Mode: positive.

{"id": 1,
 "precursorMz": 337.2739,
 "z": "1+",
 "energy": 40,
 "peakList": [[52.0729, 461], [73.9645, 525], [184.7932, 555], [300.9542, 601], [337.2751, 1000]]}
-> Ion formula probably C21H37O3+. Some main peaks are unassigned, so the spectrum may be mixed. Eluted at 27 s.

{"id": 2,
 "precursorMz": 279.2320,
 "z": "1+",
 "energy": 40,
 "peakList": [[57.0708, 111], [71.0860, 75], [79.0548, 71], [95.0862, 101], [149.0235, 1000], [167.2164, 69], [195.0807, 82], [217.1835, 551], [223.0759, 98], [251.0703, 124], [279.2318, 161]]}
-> The ion is C18H31O2+. A better scan would help confirm this. Some main peaks are unassigned, so the spectrum may be mixed. The spectrum may be mixed. Eluted at 28 s.

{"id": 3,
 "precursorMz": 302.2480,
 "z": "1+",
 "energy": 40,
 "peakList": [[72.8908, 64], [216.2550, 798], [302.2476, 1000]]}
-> The ion is C20H32NO+. A better scan would help confirm this. Eluted at 27 s.

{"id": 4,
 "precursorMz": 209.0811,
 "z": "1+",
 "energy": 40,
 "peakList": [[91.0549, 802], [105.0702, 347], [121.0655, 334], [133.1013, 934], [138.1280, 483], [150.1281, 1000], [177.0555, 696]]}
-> Neutral losses: CH4O to 177.0555. The ion is C11H13O4+. Estimated probability 0.92. The spectrum may be mixed. Eluted at 27 s.
Chance of each structure for C11H12O4 [M+H]+: Sinapaldehyde, COc1cc(C=CC=O)cc(OC)c1O 0.06; Methyl ferulate, COC(=O)C=Cc1ccc(O)c(OC)c1 0.05; something else 0.89

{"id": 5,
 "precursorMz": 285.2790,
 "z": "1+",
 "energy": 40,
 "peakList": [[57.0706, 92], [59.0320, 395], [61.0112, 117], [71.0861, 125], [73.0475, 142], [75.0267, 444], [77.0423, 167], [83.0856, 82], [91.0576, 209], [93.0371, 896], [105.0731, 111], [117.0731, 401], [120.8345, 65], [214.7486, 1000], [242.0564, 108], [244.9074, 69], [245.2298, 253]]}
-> Ion formula probably C18H37O2+. This spectrum alone may not be enough to confirm it. Some main peaks are unassigned, so the spectrum may be mixed. The spectrum may be mixed. Eluted at 27 s.

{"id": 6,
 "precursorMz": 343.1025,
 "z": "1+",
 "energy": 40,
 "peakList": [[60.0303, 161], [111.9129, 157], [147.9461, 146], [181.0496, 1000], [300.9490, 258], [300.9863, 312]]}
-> Neutral losses: C6H10O5 to 181.0496. Ion formula probably C15H19O9+. Some main peaks are unassigned, so the spectrum may be mixed. Eluted at 27 s.

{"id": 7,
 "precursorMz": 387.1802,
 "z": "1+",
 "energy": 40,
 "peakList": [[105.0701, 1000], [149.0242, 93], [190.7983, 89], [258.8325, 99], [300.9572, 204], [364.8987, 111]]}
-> Ion formula probably C22H27O6+. Estimated probability 0.67. Eluted at 27 s.

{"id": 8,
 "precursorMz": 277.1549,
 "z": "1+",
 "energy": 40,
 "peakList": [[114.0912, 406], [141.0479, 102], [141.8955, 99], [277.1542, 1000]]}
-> Ion formula probably C15H21N2O3+. A better scan would help confirm this. Estimated probability 0.77. The spectrum may be mixed. Eluted at 27 s.

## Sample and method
Organism: Triticum aestivum
Instrument: Thermo Q Exactive HF-X Orbitrap
Method: positive polarity, C18
Extract: 80% methanol
Strain: Zhengmai 7698
Material: grain
Sample: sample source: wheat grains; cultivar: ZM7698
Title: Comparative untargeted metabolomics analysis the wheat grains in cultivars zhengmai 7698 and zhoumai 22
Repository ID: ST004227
